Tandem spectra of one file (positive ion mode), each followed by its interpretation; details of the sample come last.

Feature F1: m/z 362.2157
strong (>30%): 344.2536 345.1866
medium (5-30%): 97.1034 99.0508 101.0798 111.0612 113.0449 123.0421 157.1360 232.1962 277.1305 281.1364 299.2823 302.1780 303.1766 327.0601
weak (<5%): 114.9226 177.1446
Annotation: Ion formula C17H32NO7+; adduct and structure open. A better scan would help confirm this. Observed at 9.7 min.

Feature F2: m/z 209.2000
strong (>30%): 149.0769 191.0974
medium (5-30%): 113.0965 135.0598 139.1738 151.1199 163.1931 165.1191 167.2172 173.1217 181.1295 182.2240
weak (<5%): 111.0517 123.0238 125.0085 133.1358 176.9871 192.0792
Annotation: Tentative composition C13H25N2+. A better scan would help confirm this. Some main peaks are unassigned, so the spectrum may be mixed. Observed at 9.7 min.

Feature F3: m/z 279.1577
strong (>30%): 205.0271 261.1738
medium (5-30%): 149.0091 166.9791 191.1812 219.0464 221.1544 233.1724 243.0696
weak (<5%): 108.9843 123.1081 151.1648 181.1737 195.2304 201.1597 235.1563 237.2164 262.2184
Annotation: Ion formula C16H23O4+; adduct and structure open. A better scan would help confirm this. Some main peaks are unassigned, so the spectrum may be mixed. Observed at 9.8 min.

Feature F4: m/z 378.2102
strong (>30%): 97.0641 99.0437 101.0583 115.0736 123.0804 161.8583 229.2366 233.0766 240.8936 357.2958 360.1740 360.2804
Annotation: Tentative composition C17H32NO8+. A better scan would help confirm this. Observed at 9.8 min.

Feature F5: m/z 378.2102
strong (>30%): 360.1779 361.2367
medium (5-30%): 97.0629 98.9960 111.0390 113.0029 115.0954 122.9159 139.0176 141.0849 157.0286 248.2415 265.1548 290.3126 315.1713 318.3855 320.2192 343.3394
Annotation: Tentative composition C17H32NO8+. A better scan would help confirm this. Observed at 9.8 min.

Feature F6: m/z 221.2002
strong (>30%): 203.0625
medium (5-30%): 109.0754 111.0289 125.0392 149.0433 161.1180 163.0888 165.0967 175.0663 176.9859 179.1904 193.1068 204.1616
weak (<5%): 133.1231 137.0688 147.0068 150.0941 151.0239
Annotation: Precursor loses C2H2O to 179.1904. Observed at 10.0 min.

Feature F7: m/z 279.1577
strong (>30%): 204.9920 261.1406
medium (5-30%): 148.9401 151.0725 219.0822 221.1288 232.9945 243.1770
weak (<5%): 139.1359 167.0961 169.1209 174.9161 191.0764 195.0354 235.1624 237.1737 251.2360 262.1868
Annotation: Ion formula C16H23O4+; adduct and structure open. A better scan would help confirm this. Some main peaks are unassigned, so the spectrum may be mixed. Observed at 10.0 min.

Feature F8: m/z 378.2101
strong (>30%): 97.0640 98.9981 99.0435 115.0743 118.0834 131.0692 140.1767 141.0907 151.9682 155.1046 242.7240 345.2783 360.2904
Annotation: Tentative composition C17H32NO8+. A better scan would help confirm this. Estimated probability 0.74. Observed at 10.0 min.
Peak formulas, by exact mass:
  97.0640 C6H9O+
  99.0435 C5H7O2+
  115.0743 C6H11O2+
  131.0692 C6H11O3+
  141.0907 C8H13O2+

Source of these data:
MS platform: LTQ Velos ETD
Run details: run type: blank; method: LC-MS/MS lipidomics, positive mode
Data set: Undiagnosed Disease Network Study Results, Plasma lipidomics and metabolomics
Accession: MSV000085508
